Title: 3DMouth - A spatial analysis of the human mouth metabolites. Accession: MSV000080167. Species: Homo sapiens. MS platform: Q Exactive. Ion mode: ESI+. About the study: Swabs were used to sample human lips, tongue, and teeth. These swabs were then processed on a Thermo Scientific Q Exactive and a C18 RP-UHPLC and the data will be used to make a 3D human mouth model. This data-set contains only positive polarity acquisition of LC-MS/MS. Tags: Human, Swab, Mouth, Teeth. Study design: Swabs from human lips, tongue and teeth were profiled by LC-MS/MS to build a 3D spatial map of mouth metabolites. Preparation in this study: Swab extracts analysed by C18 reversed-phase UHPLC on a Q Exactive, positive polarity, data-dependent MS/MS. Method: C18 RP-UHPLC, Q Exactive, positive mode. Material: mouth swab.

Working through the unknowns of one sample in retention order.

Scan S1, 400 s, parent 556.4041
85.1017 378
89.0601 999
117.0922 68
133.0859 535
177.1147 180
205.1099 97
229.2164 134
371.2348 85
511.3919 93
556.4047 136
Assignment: Ion formula probably C27H58NO10+. A better scan would help confirm this. (p = 0.67).
Chance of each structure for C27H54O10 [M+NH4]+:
- CCCCCCCCCCCOCCOCCOCCOCCOCCOCCOCCOCC(=O)O 0.28
- something else 0.72

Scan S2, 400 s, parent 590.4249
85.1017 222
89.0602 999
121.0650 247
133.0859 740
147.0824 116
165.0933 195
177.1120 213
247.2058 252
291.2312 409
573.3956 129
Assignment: Neutral losses: NH3 to 573.3956. Tentatively CCCCCCCCCc1ccc(OCCOCCOCCOCCOCCOCCOCCOCCO)cc1 or a related isomer (C31H56O9, [M+NH4]+). Class: Phenol ethers. (p = 0.52).
Chance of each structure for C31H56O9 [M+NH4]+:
- CCCCCCCCCc1ccc(OCCOCCOCCOCCOCCOCCOCCOCCO)cc1 0.30
- CCCCCCC(C)(C)c1ccc(OCCOCCOCCOCCOCCOCCOCCOCCO)cc1 0.20
- something else 0.50

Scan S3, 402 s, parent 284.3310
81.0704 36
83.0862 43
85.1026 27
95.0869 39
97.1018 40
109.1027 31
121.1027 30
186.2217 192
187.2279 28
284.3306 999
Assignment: The ion is C19H42N+. Class: Organonitrogen compounds. A better scan would help confirm this. (p = 0.96)

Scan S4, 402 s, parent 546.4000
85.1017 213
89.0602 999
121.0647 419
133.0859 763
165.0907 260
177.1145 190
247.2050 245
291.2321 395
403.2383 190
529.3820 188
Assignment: Peaks explained: 291.2321 C19H31O2+, 165.0907 C10H13O2+, 121.0647 C8H9O+. Tentatively CCCCCCCCCc1ccc(OCCOCCOCCOCCOCCOCCOCCO)cc1 or a related isomer (C29H52O8, [M+NH4]+). (p = 0.52).
Chance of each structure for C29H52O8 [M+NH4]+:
- CCCCCCCCCc1ccc(OCCOCCOCCOCCOCCOCCOCCO)cc1 0.22
- CCCCCCC(C)(C)c1ccc(OCCOCCOCCOCCOCCOCCOCCO)cc1 0.18
- something else 0.60

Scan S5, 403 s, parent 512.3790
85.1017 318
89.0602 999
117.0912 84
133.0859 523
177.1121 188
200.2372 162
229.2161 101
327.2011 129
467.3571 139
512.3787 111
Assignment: Neutral losses: CH3NO to 467.3571. Low-mass fragments fit 89.0602 C4H9O2+, 85.1017 C6H13+. Commonly read as 89.0602 (polyethylene glycol unit), though other structures fit. Candidate ion formulas, none certain: C25H54NO9+, score 0.39. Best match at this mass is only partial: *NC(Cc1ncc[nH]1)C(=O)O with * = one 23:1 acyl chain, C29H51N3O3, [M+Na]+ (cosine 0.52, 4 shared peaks).

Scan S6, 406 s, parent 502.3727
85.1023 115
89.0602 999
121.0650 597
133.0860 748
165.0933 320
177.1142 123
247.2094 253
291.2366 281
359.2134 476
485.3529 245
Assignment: Main product ions: 485.3529 C27H49O7+, 247.2094 C17H27O+, 165.0933 C10H13O2+, 121.0650 C8H9O+. Tentatively CCCCCCCCCc1ccc(OCCOCCOCCOCCOCCOCCO)cc1 or a related isomer (C27H48O7, [M+NH4]+). Class: Benzene and substituted derivatives. (p = 0.51).
Chance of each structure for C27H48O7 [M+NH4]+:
- CCCCCCC(C)(C)c1ccc(OCCOCCOCCOCCOCCOCCO)cc1 0.21
- CCCCCCCCCc1ccc(OCCOCCOCCOCCOCCOCCO)cc1 0.14
- something else 0.65

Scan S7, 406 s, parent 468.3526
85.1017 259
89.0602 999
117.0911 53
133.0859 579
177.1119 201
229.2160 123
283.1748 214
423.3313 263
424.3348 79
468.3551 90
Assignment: Neutral losses: CH3NO to 423.3313. Ion formula probably C23H50NO8+. This spectrum alone may not be enough to confirm it. (p = 0.61)

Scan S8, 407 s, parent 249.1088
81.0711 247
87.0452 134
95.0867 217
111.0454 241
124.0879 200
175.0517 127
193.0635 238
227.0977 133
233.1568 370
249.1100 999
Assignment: Low-mass fragments fit 95.0867 C7H11+, 87.0452 C4H7O2+, 81.0711 C6H9+. Formula: undetermined. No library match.
